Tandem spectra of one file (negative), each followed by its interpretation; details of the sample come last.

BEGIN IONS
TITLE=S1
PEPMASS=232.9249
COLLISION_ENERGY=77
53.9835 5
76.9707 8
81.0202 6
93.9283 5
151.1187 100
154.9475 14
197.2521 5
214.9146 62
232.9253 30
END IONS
Likely inorganic or metal-containing ion. The spectrum may be mixed. Retention time: 882 s.

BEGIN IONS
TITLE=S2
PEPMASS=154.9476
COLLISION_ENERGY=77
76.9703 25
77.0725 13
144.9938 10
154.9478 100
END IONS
Tentative composition C2H3O4S2-. A better scan would help confirm this. The spectrum may be mixed. Retention time: 882 s.
Annotated peaks: 154.9478: C2H3O4S2- (precursor); 76.9703: CHO2S- loss of CH2O2S

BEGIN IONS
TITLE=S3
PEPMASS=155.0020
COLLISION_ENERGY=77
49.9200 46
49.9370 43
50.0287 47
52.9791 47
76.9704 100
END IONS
Tentative composition C3H7O5S-. Retention time: 883 s.

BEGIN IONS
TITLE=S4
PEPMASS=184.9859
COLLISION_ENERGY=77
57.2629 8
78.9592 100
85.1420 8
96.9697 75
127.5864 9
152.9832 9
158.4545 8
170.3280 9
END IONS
[M-H]- of C3H7O7P; a weak lead is 3-phosphoglyceric acid, O=C(O)C(O)COP(=O)(O)O or something close to it. Retention time: 883 s.
Chance of each structure for C3H7O7P [M-H]-: 3-phosphoglyceric acid, O=C(O)C(O)COP(=O)(O)O: 48%; 2-phosphoglyceric acid, O=C(O)C(CO)OP(=O)(O)O: 24%; (3-hydroperoxy-2-oxopropyl) dihydrogen phosphate, O=C(COO)COP(=O)(O)O: 5%; not listed: 23%
Annotated peaks: 96.9697: H2O4P- loss of C3H4O3; 78.9592: O3P-

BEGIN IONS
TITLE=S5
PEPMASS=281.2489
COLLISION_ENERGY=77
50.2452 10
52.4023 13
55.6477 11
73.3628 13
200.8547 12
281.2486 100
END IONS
The ion is C18H33O2-. A better scan would help confirm this. Retention time: 883 s.

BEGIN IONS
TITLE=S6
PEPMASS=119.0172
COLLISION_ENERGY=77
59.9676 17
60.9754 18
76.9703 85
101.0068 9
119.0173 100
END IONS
Tentative composition C4H7O2S-. Retention time: 883 s.
Annotated peaks: 119.0173: C4H7O2S- (precursor); 101.0068: C4H5OS- loss of H2O; 76.9703: CHO2S- loss of C3H6; 60.9754: CHOS- loss of C3H6O

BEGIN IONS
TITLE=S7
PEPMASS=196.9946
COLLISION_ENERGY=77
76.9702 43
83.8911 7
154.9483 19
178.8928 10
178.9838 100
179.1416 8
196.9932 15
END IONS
Likely inorganic or metal-containing ion. Retention time: 883 s.

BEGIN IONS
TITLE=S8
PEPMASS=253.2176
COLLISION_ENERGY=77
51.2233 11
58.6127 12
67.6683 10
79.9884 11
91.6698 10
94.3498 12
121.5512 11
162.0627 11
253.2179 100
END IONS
The ion is C16H29O2-. A better scan would help confirm this. Retention time: 883 s.

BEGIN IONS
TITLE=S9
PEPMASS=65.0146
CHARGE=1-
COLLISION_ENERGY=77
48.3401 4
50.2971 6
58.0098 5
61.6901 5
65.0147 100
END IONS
The ion is C3HN2-. A better scan would help confirm this. Retention time: 884 s.

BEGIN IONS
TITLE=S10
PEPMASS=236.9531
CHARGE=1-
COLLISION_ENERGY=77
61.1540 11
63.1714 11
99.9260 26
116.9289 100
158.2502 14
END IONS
Likely inorganic or metal-containing ion. A better scan would help confirm this. Retention time: 884 s.

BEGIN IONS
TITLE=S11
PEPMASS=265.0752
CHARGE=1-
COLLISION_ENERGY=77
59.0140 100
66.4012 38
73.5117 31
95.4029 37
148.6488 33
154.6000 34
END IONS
The ion is C10H17O6S-. A better scan would help confirm this. Some main peaks are unassigned, so the spectrum may be mixed. Retention time: 885 s.

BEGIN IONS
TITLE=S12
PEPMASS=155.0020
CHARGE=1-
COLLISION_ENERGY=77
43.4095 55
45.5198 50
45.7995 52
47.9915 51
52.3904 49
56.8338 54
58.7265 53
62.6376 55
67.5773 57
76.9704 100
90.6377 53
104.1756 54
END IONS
Tentative composition C3H7O5S-. A better scan would help confirm this. Retention time: 886 s.

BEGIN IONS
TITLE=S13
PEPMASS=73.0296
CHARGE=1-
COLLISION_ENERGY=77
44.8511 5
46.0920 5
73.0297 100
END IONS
The ion is C3H5O2-. A better scan would help confirm this. Retention time: 886 s.

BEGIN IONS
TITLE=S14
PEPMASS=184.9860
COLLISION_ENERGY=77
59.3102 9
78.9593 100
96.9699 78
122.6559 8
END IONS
Tentatively 3-phosphoglyceric acid, O=C(O)C(O)COP(=O)(O)O (C3H7O7P, [M-H]-). Retention time: 886 s.
Chance of each structure for C3H7O7P [M-H]-: 3-phosphoglyceric acid, O=C(O)C(O)COP(=O)(O)O: 59%; 2-phosphoglyceric acid, O=C(O)C(CO)OP(=O)(O)O: 22%; phosphono 2,3-dihydroxypropanoate, O=C(OP(=O)(O)O)C(O)CO: 3%; not listed: 16%
Annotated peaks: 96.9699: H2O4P- loss of C3H4O3; 78.9593: O3P-

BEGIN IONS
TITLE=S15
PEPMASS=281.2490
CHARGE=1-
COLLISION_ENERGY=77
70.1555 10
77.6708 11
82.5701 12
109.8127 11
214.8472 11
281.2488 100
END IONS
The ion is C18H33O2-. A better scan would help confirm this. Retention time: 887 s.

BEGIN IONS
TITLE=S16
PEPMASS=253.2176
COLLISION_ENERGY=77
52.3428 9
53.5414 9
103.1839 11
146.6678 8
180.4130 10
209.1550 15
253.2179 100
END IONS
The ion is C16H29O2-. A better scan would help confirm this. Retention time: 887 s.

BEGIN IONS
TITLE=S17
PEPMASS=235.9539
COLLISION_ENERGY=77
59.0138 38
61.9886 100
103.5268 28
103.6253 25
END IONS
Likely inorganic or metal-containing ion. Retention time: 887 s.

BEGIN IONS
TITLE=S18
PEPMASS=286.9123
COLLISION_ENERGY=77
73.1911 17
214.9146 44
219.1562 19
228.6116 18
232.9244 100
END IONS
Likely inorganic or metal-containing ion. A better scan would help confirm this. Retention time: 887 s.

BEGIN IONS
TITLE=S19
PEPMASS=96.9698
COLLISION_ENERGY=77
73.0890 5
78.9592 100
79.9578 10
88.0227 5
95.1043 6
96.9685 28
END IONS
Tentative composition CH2ClO3-. A better scan would help confirm this. Retention time: 888 s.
Chance of each structure for CH3ClO3 [M-H]-: chloromethanetriol, OC(O)(O)Cl: 21%; not listed: 79%
Annotated peaks: 78.9592: CClO2- loss of H2O

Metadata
Acquired on: Thermo Orbitrap Exploris 240
Run type: pooled QC
Sample: material: Bacterial cells
Data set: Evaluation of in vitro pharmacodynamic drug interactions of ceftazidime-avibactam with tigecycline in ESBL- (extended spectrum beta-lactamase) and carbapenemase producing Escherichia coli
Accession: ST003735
